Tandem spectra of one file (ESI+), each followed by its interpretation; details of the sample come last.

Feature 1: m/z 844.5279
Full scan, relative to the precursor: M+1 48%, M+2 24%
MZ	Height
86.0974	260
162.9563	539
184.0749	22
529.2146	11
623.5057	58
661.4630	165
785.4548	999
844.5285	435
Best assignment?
Composition C46H80KNO8P+; not identified further. This ion alone may not settle the call. Elutes at 526 s. Energy setting: 25.

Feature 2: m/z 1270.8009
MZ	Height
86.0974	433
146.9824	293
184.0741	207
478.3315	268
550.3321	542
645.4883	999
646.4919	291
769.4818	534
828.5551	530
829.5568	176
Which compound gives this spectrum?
Fragments with one fitting formula: 86.0974 C5H12N+. Elutes at 525 s. Energy setting: 25.

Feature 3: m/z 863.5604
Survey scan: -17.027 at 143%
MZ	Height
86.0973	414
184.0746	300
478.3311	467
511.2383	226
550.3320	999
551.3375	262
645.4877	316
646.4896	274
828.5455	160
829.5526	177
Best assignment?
Fragments with one fitting formula: 86.0973 C5H12N+. Elutes at 525 s. Energy setting: 25.

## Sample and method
Organism: Mus musculus
MS platform: Thermo Q Exactive Plus Orbitrap
Genotype: wild type
Treatment: high-fat diet
Method: positive mode, reversed phase C18
Material: liver
Time: 16 weeks
This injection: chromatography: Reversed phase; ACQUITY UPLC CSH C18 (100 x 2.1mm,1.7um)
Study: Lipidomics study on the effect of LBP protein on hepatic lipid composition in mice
